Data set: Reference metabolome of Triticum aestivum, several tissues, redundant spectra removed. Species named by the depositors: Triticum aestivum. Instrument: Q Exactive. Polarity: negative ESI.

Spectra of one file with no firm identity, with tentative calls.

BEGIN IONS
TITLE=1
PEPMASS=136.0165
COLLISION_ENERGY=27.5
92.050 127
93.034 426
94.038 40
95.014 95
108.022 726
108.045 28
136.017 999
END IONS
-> Mass differences fit CO to 108.022. Fragments with one fitting formula: 95.014 C5H3O2-.

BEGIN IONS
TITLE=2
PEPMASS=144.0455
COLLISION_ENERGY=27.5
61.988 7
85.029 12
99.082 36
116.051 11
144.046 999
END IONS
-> Ion formula C9H6NO-; adduct and structure open.

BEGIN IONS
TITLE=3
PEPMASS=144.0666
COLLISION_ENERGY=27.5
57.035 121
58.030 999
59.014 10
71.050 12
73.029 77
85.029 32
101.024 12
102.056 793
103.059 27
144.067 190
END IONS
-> [M-H]- of C6H11NO3; best candidate, uncertain: 4-acetamidobutanoate, CC(=O)NCCCC(=O)O.
Assigned peaks: m/z 144.067 C6H10NO3- (precursor); m/z 102.056 C4H8NO2-; m/z 73.029 C3H5O2-; m/z 58.030 C2H4NO-; m/z 57.035 C3H5O-
Ranked candidates for C6H11NO3 [M-H]-: 4-acetamidobutanoate, CC(=O)NCCCC(=O)O 51%; 2-acetamidobutanoic acid, CCC(NC(C)=O)C(=O)O 5%; something else 44%

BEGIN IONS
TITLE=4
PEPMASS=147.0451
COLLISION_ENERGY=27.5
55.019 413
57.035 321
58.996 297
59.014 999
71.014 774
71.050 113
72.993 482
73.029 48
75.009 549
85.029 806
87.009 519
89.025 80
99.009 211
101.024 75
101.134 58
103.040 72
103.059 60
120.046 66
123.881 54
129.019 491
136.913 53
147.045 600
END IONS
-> Ion formula C9H7O2-; adduct and structure open.

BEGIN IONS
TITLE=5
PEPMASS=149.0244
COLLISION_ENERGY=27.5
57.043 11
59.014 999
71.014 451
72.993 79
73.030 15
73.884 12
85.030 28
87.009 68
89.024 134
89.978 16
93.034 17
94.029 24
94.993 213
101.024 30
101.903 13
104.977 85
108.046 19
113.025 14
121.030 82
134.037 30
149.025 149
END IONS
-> Ion formula C8H5O3-; adduct and structure open.

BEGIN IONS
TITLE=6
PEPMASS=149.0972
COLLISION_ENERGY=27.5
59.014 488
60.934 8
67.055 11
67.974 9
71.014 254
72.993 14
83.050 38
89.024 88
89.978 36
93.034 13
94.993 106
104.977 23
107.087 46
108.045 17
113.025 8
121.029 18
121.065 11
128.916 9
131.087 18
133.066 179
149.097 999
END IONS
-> Ion formula C10H13O-; adduct and structure open.

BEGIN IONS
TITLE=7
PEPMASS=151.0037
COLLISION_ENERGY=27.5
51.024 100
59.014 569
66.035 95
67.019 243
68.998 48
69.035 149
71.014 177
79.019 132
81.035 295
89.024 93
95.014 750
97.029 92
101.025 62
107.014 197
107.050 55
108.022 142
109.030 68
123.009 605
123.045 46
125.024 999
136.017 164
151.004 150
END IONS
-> Ion C7H3O4-, likely [M-H]- of C7H4O4; structure open.

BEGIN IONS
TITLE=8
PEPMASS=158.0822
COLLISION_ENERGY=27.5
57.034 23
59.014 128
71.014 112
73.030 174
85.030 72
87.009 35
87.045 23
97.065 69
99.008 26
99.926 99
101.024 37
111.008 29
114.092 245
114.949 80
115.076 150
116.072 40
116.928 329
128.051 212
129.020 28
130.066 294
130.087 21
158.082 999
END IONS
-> Ion C7H12NO3-, likely [M-H]- of C7H13NO3; structure open.
Assigned peaks: m/z 158.082 C7H12NO3- (precursor); m/z 130.087 C6H12NO2-; m/z 116.072 C5H10NO2-; m/z 115.076 C6H11O2-; m/z 114.092 C6H12NO-; m/z 101.024 C4H5O3-; m/z 99.008 C4H3O3-; m/z 97.065 C6H9O-; m/z 87.045 C4H7O2-; m/z 87.009 C3H3O3-; m/z 85.030 C4H5O2-; m/z 73.030 C3H5O2-; m/z 71.014 C3H3O2-; m/z 59.014 C2H3O2-; m/z 57.034 C3H5O-

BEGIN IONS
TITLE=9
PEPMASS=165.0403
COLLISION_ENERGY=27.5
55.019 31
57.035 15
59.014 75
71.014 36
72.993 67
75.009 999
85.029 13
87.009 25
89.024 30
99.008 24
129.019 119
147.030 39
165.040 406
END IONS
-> [M-H]- of C5H10O6, probably Xylonic acid, O=C(O)C(O)C(O)C(O)CO.
Assigned peaks: m/z 165.040 C5H9O6- (precursor); m/z 129.019 C5H5O4-; m/z 75.009 C2H3O3-; m/z 72.993 C2HO3-; m/z 59.014 C2H3O2- acetate or sugar cross-ring ion
Ranked candidates for C5H10O6 [M-H]-: Xylonic acid, O=C(O)C(O)C(O)C(O)CO 78%; something else 22%

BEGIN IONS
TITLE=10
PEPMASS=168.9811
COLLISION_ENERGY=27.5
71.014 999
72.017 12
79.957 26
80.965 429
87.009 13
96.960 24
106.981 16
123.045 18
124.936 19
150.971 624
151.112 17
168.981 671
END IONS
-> [M-H]- of C3H6O6S, probably 3-sulfolactic acid, O=C(O)C(O)CS(=O)(=O)O.
Assigned peaks: m/z 168.981 C3H5O6S- (precursor); m/z 150.971 C3H3O5S-; m/z 80.965 HO3S-; m/z 71.014 C3H3O2-
Ranked candidates for C3H6O6S [M-H]-: 3-sulfolactic acid, O=C(O)C(O)CS(=O)(=O)O 77%; something else 23%

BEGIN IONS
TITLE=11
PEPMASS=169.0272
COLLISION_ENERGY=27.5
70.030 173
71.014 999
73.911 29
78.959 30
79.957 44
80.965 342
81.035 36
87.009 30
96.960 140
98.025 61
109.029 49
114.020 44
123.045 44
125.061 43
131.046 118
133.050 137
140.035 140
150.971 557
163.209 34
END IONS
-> Best ion formula, uncertain: C5H10ClO4-.

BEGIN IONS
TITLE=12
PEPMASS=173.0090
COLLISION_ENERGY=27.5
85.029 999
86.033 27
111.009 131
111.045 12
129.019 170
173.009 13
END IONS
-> [M-H]- of C6H6O6, probably Aconitic acid, O=C(O)C=C(CC(=O)O)C(=O)O. Likely class: Carboxylic acids and derivatives.
Assigned peaks: m/z 173.009 C6H5O6- (precursor); m/z 129.019 C5H5O4-; m/z 111.009 C5H3O3-; m/z 85.029 C4H5O2-
Ranked candidates for C6H6O6 [M-H]-: Aconitic acid, O=C(O)C=C(CC(=O)O)C(=O)O 88%; something else 12%

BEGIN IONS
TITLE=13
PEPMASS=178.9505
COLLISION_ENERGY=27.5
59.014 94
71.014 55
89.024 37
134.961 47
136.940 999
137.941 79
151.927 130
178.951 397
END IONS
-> Likely inorganic or metal-containing ion.

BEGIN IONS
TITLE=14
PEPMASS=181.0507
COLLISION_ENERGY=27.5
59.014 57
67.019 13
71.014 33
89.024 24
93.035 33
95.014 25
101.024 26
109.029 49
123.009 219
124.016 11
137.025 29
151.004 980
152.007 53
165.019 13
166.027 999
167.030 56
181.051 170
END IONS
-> [M-H]- of C9H10O4; best candidate, uncertain: Syringaldehyde, COc1cc(C=O)cc(OC)c1O. Likely class: Phenols.
Assigned peaks: m/z 181.051 C9H9O4- (precursor); m/z 166.027 C8H6O4-•; m/z 109.029 C6H5O2-; m/z 59.014 C2H3O2-
Ranked candidates for C9H10O4 [M-H]-: Syringaldehyde, COc1cc(C=O)cc(OC)c1O 59%; 3,4-Dimethoxy-5-hydroxybenzaldehyde, COc1cc(C=O)cc(O)c1OC 4%; something else 37%

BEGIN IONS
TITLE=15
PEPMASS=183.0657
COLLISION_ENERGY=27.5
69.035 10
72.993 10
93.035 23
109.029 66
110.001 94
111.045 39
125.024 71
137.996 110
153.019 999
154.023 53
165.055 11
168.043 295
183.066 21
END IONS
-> [M-H]- of C9H12O4; a weak lead is 3,4,5-Trimethoxyphenol, COc1cc(O)cc(OC)c1OC or something close to it. Likely class: Phenols.
Assigned peaks: m/z 183.066 C9H11O4- (precursor); m/z 168.043 C8H8O4-•; m/z 153.019 C7H5O4-; m/z 125.024 C6H5O3-; m/z 109.029 C6H5O2-
Ranked candidates for C9H12O4 [M-H]-: 3,4,5-Trimethoxyphenol, COc1cc(O)cc(OC)c1OC 48%; 2,3,4-trimethoxyphenol, COc1ccc(O)c(OC)c1OC 3%; something else 49%

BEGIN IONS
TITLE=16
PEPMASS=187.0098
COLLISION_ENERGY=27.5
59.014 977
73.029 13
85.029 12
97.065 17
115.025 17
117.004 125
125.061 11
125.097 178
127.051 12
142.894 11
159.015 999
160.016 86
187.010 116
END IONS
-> Mass differences fit CO to 159.015.

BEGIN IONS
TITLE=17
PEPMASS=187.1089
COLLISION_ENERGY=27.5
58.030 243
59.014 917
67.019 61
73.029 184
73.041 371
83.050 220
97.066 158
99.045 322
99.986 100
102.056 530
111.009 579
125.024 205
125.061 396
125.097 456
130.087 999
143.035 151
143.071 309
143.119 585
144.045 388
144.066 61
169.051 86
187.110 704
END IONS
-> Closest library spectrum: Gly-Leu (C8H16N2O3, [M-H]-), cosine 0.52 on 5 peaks; too weak to name it. Ranked ion formulas (unconfirmed): C8H15N2O3- (75% of fragment height). If right, neutral C8H16N2O3, [M-H]-. Assuming C8H15N2O3-: peaks explained: 144.066 C6H10NO3-, 143.119 C7H15N2O-, 143.071 C7H11O3-, 130.087 C6H12NO2-, 125.061 C7H9O2-, 102.056 C4H8NO2-, 99.045 C5H7O2-, 97.066 C6H9O-, 83.050 C5H7O-, 73.041 C2H5N2O-, 73.029 C3H5O2-, 67.019 C4H3O-, 59.014 C2H3O2-, 58.030 C2H4NO-. Mass differences fit CO2 to 143.119.

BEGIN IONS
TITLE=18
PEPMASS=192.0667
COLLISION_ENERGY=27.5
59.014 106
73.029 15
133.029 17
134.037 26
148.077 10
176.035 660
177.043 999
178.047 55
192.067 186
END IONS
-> [M-H]- of C10H11NO3; a weak lead is Ferulamide, COc1cc(C=CC(N)=O)ccc1O or something close to it.
Assigned peaks: m/z 192.067 C10H10NO3- (precursor); m/z 177.043 C9H7NO3-•; m/z 176.035 C9H6NO3-; m/z 59.014 C2H3O2-
Ranked candidates for C10H11NO3 [M-H]-: Ferulamide, COc1cc(C=CC(N)=O)ccc1O 34%; Cichorine, COc1c(C)c(O)cc2c1CN=C2O 21%; 3-(3-hydroxy-4-methoxyphenyl)prop-2-enamide, COc1ccc(C=CC(N)=O)cc1O 15%; 3,4-Dihydro-7-hydroxy-6-methoxy-1(2H)-isoquinolinone, COc1cc2c(cc1O)C(=O)NCC2 7%; something else 23%

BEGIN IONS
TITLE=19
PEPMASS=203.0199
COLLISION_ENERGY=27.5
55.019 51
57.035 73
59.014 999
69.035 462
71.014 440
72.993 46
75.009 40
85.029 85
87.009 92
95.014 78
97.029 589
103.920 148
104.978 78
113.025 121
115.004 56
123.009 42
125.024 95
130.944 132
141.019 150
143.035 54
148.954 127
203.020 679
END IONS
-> [M-H]- of C7H8O7; best candidate, uncertain: Daucic acid, O=C(O)C1=CC(O)C(O)C(C(=O)O)O1.
Assigned peaks: m/z 203.020 C7H7O7- (precursor); m/z 141.019 C6H5O4-; m/z 125.024 C6H5O3-; m/z 115.004 C4H3O4-; m/z 113.025 C5H5O3-; m/z 97.029 C5H5O2-; m/z 95.014 C5H3O2-; m/z 87.009 C3H3O3-; m/z 85.029 C4H5O2-; m/z 75.009 C2H3O3-; m/z 72.993 C2HO3-; m/z 71.014 C3H3O2-; m/z 69.035 C4H5O-; m/z 59.014 C2H3O2-; m/z 57.035 C3H5O-; m/z 55.019 C3H3O-
Ranked candidates for C7H8O7 [M-H]-: Daucic acid, O=C(O)C1=CC(O)C(O)C(C(=O)O)O1 59%; O=C(O)CC(O)C1OC(=O)C(O)=C1O 4%; something else 37%

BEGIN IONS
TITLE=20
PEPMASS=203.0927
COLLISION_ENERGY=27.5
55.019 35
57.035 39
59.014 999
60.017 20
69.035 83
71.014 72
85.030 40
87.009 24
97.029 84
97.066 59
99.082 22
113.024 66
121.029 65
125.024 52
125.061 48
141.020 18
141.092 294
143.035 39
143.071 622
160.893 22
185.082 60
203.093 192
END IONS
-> Best ion formula, uncertain: C9H15O5-. This spectrum alone may not be enough to confirm it.
Assigned peaks: m/z 203.093 C9H15O5- (precursor); m/z 185.082 C9H13O4-; m/z 143.071 C7H11O3-; m/z 141.092 C8H13O2-; m/z 125.061 C7H9O2-; m/z 125.024 C6H5O3-; m/z 121.029 C7H5O2-; m/z 113.024 C5H5O3-; m/z 97.066 C6H9O-; m/z 97.029 C5H5O2-; m/z 85.030 C4H5O2-; m/z 71.014 C3H3O2-; m/z 69.035 C4H5O-; m/z 59.014 C2H3O2-

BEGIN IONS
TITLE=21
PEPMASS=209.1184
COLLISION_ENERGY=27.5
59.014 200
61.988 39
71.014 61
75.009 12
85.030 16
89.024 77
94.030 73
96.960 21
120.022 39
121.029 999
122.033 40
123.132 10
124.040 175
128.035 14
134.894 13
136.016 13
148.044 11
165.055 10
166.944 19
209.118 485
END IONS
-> Best ion formula, uncertain: C12H17O3-. This spectrum alone may not be enough to confirm it.
Assigned peaks: m/z 209.118 C12H17O3- (precursor); m/z 121.029 C7H5O2-; m/z 89.024 C3H5O3-; m/z 71.014 C3H3O2-; m/z 59.014 C2H3O2-

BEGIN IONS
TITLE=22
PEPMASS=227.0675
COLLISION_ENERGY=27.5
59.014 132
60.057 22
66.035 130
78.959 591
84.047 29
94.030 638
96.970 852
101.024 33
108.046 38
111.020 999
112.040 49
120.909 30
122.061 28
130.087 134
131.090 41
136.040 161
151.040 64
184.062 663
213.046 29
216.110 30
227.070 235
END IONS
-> [M-H]- of C9H12N2O5; best candidate, uncertain: deoxyuridine, O=c1ccn(C2CC(O)C(CO)O2)c(=O)[nH]1. Likely class: Pyrimidine nucleosides.
Assigned peaks: m/z 227.070 C9H11N2O5- (precursor); m/z 184.062 C8H10NO4-; m/z 151.040 C8H7O3-; m/z 136.040 C7H6NO2-; m/z 112.040 C5H6NO2-; m/z 111.020 C4H3N2O2-; m/z 94.030 C5H4NO-; m/z 66.035 C4H4N-; m/z 59.014 C2H3O2-
Ranked candidates for C9H12N2O5 [M-H]-: deoxyuridine, O=c1ccn(C2CC(O)C(CO)O2)c(=O)[nH]1 57%; O=c1ccn(C2CC(O)(CO)CO2)c(=O)[nH]1 4%; O=c1ccn(C2CC(O)C(O)CO2)c(=O)[nH]1 (in silico) 3%; something else 36%
